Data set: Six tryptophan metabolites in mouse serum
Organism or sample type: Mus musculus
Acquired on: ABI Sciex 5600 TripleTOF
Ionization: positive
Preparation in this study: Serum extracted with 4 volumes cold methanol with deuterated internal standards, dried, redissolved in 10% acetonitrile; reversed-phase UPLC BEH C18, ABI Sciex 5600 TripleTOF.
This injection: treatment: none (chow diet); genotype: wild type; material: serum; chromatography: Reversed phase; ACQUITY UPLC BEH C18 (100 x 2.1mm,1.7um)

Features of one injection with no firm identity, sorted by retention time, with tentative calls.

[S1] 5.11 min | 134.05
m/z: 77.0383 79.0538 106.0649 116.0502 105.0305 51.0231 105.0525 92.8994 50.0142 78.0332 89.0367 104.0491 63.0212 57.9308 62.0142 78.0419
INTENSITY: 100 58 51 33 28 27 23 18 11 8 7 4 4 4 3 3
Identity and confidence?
Reads as inorganic or metal-containing ion. A better scan would help confirm this.

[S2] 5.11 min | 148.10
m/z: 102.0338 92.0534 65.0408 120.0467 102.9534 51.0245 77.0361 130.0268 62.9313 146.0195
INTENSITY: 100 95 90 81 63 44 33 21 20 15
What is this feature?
Reads as inorganic or metal-containing ion. A better scan would help confirm this.

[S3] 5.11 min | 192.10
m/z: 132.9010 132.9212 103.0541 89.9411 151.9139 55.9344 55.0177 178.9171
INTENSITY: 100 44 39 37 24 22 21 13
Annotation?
Reads as inorganic or metal-containing ion. A better scan would help confirm this. The spectrum may be mixed.

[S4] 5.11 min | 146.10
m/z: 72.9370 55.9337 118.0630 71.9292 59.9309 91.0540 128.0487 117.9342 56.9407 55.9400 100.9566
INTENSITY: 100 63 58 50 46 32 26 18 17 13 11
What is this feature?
Reads as inorganic or metal-containing ion.

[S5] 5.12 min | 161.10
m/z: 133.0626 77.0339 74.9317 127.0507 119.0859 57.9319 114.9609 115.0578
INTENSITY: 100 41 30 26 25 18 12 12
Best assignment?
Reads as inorganic or metal-containing ion. A better scan would help confirm this.

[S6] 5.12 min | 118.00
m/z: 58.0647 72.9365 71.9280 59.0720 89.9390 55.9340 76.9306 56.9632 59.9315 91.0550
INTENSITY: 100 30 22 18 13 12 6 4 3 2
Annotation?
Reads as inorganic or metal-containing ion.

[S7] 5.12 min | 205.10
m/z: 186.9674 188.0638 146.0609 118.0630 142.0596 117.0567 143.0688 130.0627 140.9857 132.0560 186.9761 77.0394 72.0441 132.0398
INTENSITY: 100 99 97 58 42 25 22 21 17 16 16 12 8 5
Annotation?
Fragments with one fitting formula: 72.0441 C3H6NO+. The spectrum may be mixed.

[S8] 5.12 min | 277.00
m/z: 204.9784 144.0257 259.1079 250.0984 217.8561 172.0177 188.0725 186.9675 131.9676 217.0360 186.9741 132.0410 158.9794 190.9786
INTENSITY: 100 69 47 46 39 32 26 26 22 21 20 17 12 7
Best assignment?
Reads as inorganic or metal-containing ion. A better scan would help confirm this.

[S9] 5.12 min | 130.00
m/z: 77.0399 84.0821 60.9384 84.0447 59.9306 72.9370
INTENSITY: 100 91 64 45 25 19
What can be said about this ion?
Reads as inorganic or metal-containing ion. A better scan would help confirm this.

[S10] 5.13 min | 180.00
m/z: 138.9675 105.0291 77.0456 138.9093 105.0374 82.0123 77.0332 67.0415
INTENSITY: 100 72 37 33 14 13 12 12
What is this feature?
Reads as inorganic or metal-containing ion. A better scan would help confirm this.

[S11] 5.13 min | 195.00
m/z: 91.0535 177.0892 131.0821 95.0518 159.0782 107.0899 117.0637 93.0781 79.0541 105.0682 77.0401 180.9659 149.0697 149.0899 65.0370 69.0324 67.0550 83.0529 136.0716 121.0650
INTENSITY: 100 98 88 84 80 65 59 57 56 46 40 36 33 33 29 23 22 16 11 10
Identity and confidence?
Unassigned.

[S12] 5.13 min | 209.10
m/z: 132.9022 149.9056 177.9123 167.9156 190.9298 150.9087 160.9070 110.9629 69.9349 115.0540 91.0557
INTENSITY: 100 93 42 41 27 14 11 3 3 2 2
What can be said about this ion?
Reads as inorganic or metal-containing ion.

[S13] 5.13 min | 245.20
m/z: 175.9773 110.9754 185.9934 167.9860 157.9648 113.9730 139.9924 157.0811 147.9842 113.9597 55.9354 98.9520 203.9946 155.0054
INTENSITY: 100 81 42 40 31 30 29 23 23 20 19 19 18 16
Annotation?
Reads as inorganic or metal-containing ion. A better scan would help confirm this.

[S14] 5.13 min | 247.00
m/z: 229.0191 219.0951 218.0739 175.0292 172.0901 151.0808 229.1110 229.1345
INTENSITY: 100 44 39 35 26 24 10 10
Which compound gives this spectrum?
Reads as inorganic or metal-containing ion. A better scan would help confirm this.

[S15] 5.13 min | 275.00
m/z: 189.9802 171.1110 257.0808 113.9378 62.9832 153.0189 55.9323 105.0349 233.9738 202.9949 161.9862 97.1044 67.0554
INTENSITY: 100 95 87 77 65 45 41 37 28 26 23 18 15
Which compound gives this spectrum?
Reads as inorganic or metal-containing ion. A better scan would help confirm this.

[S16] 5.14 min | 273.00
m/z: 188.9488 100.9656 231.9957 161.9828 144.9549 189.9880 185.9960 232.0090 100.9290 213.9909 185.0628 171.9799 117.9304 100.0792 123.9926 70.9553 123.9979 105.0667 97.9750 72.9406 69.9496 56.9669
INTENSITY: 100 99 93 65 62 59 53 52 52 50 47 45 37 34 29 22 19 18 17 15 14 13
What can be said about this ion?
Reads as inorganic or metal-containing ion. A better scan would help confirm this.

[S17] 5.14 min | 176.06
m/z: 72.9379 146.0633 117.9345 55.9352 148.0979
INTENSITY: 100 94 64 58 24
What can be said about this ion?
Reads as inorganic or metal-containing ion. A better scan would help confirm this.

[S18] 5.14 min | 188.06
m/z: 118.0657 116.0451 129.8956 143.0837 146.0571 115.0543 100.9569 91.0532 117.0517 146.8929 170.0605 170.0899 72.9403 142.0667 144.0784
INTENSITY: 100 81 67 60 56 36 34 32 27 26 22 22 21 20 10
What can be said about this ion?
Reads as inorganic or metal-containing ion. A better scan would help confirm this.

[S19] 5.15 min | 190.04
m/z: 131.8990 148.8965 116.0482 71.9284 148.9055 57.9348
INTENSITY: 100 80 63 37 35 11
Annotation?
Reads as inorganic or metal-containing ion. A better scan would help confirm this.

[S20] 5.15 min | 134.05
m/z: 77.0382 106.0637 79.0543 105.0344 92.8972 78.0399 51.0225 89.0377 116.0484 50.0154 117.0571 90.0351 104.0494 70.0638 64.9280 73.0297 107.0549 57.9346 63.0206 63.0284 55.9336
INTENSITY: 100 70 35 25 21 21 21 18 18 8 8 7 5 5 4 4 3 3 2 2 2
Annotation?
Reads as inorganic or metal-containing ion. A better scan would help confirm this.

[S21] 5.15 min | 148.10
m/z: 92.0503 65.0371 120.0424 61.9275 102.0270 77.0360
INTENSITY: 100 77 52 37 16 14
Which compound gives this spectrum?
Reads as inorganic or metal-containing ion. A better scan would help confirm this.

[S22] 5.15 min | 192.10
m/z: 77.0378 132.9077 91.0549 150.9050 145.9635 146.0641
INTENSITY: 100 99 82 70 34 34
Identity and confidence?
Reads as inorganic or metal-containing ion. A better scan would help confirm this.
